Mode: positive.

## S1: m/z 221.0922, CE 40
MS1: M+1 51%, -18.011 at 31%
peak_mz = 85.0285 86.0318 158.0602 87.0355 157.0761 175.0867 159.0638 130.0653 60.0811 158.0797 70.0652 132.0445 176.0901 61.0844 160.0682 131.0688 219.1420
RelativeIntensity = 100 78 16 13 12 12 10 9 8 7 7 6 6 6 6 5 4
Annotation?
Losses from the precursor: CH2O2 to 175.0867, CH2O2 + H2O to 157.0761. Small ions: 157.0761 C10H9N2+, 130.0653 C9H8N+, 85.0285 C4H5O2+, 70.0652 C4H8N+. Commonly read as 85.0285 (the acylcarnitine marker), though other structures fit. No formula scored well. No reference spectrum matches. Observed at 235 s.

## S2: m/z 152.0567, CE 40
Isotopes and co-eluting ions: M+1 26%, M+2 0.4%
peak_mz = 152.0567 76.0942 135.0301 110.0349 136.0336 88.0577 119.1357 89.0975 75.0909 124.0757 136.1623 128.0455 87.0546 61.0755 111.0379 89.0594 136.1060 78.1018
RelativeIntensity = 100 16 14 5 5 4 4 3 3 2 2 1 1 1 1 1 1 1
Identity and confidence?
Losses from the precursor: NH3 to 135.0301. Small ions: 135.0301 C5H3N4O+, 110.0349 C4H4N3O+. No formula scored well. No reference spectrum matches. Observed at 236 s.

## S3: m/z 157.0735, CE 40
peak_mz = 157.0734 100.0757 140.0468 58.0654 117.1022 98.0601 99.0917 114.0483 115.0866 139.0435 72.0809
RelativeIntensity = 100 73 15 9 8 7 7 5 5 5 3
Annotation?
Losses from the precursor: NH3 to 140.0468. Small ions: 100.0757 C5H10NO+, 98.0601 C5H8NO+, 58.0654 C3H8N+. Candidate ion formulas, none certain: C5H14KN2O+ (61% of fragment height). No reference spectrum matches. Observed at 236 s.

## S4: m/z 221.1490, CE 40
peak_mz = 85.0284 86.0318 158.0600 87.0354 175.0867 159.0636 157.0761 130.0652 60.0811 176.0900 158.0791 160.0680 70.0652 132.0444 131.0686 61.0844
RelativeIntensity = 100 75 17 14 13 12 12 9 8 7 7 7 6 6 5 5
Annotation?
Small ions: 70.0652 C4H8N+, 60.0811 C3H10N+. No formula scored well. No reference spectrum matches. The spectrum may be mixed. Observed at 235 s.

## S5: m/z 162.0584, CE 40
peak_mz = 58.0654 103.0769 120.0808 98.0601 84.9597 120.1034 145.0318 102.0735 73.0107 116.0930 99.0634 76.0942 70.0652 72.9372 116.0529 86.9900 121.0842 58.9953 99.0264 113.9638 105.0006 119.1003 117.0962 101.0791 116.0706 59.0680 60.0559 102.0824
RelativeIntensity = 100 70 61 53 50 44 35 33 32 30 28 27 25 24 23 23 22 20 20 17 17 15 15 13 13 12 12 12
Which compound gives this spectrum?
Losses from the precursor: NH3 to 145.0318. Small ions: 116.0706 C5H10NO2+, 98.0601 C5H8NO+, 70.0652 C4H8N+, 58.0654 C3H8N+. Commonly read as 70.0652 (proline immonium), though other structures fit. No formula scored well. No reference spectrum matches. The spectrum may be mixed. Observed at 235 s.

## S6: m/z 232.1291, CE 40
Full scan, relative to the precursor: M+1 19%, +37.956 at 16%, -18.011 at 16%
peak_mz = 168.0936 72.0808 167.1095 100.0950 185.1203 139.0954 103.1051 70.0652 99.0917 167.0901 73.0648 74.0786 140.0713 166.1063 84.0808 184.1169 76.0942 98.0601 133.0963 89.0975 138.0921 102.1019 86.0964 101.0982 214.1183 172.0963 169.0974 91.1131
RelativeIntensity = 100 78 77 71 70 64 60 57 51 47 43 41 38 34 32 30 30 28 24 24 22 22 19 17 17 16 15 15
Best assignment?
Losses from the precursor: H2O to 214.1183. Small ions: 99.0917 C5H11N2+, 98.0601 C5H8NO+, 86.0964 C5H12N+, 84.0808 C5H10N+, 73.0648 C4H9O+, 72.0808 C4H10N+, 70.0652 C4H8N+. Commonly read as 86.0964 (leucine or isoleucine immonium), 84.0808 (lysine or pipecolate immonium), 70.0652 (proline immonium), though other structures fit. No formula scored well. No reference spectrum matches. Observed at 235 s.

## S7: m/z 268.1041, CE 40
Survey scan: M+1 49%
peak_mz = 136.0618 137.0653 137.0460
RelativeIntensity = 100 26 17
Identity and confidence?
Losses from the precursor: C5H8O4 to 136.0618. Small ions: 137.0460 C5H5N4O+, 136.0618 C5H6N5+. Commonly read as 136.0618 (protonated adenine), though other structures fit. No formula scored well. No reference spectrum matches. Observed at 235 s.

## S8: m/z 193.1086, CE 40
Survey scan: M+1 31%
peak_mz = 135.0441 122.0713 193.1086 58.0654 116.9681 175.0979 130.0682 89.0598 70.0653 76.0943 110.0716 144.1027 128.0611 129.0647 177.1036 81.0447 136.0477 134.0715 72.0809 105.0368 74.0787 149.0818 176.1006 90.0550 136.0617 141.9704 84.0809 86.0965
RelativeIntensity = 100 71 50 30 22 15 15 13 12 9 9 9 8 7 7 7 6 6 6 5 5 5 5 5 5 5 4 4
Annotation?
Losses from the precursor: H2O to 175.0979. Small ions: 149.0818 C7H9N4+, 134.0715 C7H8N3+, 122.0713 C6H8N3+, 110.0716 C5H8N3+, 89.0598 C4H9O2+, 81.0447 C4H5N2+, 72.0809 C4H10N+, 70.0653 C4H8N+, 58.0654 C3H8N+. No formula scored well. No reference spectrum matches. Observed at 235 s.

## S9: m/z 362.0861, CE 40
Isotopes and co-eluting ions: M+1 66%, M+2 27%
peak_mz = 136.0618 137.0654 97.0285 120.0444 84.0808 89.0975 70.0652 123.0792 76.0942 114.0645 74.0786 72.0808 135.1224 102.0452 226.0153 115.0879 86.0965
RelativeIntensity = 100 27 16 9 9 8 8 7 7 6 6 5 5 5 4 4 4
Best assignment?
Small ions: 136.0618 C5H6N5+, 97.0285 C5H5O2+, 84.0808 C5H10N+, 72.0808 C4H10N+, 70.0652 C4H8N+. Commonly read as 136.0618 (protonated adenine), though other structures fit. No formula scored well. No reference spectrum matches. Observed at 236 s.

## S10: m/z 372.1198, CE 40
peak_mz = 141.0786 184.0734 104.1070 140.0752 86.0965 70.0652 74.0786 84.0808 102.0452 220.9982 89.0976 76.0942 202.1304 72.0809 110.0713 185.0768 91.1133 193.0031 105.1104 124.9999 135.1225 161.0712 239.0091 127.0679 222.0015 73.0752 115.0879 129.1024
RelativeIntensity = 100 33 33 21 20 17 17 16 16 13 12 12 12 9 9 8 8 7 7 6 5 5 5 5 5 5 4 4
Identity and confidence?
Small ions: 110.0713 C5H8N3+, 104.1070 C5H14NO+, 86.0965 C5H12N+, 84.0808 C5H10N+, 72.0809 C4H10N+, 70.0652 C4H8N+. Commonly read as 104.1070 (choline), 84.0808 (lysine or pipecolate immonium), 70.0652 (proline immonium), though other structures fit. No formula scored well. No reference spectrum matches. Observed at 236 s.

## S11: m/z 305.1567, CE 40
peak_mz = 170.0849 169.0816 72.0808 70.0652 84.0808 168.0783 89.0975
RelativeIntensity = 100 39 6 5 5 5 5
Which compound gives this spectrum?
Small ions: 84.0808 C5H10N+, 72.0808 C4H10N+, 70.0652 C4H8N+. No formula scored well. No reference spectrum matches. Observed at 234 s.

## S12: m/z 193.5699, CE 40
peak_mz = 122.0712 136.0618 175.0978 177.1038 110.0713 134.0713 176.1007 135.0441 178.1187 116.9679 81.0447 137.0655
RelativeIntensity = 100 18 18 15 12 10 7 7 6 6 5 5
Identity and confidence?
No formula scored well. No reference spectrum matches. The spectrum may be mixed. Observed at 233 s.

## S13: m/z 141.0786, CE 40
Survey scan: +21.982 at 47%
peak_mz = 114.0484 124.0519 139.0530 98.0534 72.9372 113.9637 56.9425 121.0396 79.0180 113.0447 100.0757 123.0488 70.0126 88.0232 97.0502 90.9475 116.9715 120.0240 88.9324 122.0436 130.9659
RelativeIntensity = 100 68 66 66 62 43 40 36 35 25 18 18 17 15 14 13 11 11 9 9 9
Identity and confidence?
Losses from the precursor: NH3 to 124.0519. Small ions: 100.0757 C5H10NO+. No formula scored well. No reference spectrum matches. Observed at 235 s.

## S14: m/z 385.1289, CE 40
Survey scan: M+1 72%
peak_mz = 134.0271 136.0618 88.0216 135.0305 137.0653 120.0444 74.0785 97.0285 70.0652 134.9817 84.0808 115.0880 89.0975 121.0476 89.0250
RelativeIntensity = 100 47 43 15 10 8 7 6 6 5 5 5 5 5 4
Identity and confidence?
Small ions: 136.0618 C5H6N5+, 97.0285 C5H5O2+, 84.0808 C5H10N+, 70.0652 C4H8N+. Commonly read as 136.0618 (protonated adenine), though other structures fit. No formula scored well. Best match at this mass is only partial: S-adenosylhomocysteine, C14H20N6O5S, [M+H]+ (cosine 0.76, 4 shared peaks). Observed at 233 s.

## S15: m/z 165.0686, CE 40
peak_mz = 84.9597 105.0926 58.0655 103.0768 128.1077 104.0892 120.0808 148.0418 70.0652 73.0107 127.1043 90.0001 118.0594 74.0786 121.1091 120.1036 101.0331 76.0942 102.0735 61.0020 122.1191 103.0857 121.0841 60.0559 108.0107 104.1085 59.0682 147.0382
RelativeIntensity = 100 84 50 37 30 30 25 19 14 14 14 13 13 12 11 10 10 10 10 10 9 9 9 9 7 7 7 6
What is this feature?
Small ions: 70.0652 C4H8N+, 58.0655 C3H8N+. No formula scored well. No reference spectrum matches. The spectrum may be mixed. Observed at 235 s.

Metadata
Organism or sample type: Caenorhabditis elegans
Run details: extract: Unfractionated; treatment: heat shock; method: positive mode
Project: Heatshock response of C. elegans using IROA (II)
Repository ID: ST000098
